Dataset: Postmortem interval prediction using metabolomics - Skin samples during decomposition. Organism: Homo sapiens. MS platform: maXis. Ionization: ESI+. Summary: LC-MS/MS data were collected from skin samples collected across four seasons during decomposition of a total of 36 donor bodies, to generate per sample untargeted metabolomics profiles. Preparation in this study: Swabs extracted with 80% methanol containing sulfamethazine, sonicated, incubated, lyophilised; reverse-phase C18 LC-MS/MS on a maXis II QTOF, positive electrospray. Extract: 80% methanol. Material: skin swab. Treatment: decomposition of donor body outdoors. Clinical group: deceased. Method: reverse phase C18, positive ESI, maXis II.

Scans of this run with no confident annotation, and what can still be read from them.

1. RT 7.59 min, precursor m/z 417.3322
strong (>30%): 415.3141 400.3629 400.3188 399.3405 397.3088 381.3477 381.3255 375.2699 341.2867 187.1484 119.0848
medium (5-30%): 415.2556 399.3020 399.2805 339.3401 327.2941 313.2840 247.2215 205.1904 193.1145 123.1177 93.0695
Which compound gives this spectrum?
Best ion formula, uncertain: C27H45O3+. A better scan would help confirm this. Some main peaks are unassigned, so the spectrum may be mixed.

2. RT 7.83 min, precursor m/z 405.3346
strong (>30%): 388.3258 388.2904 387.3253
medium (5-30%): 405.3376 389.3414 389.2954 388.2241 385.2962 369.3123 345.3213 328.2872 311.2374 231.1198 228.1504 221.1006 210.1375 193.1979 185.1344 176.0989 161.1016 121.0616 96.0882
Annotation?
Neutral losses: H2O to 387.3253, 2 H2O to 369.3123. Formula: undetermined. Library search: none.

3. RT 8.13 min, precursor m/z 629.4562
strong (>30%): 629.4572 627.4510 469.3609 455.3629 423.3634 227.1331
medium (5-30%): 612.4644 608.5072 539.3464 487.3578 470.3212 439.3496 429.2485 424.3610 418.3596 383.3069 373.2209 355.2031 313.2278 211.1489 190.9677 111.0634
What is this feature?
Formula: undetermined. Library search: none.

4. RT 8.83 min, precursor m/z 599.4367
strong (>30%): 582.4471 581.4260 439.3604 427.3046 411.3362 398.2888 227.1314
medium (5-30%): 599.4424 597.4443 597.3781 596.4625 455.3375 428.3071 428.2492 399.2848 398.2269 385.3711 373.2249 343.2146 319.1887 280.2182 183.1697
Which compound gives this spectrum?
Neutral losses: H2O to 581.4260. Formula: undetermined. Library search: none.

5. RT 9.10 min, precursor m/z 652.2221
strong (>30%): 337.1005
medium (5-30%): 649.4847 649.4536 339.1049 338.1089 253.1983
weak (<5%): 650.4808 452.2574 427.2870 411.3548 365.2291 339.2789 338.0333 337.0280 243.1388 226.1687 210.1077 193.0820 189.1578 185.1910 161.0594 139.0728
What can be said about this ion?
The ion is C36H36NaO10+. What was isolated is the M+1 isotope of that ion.
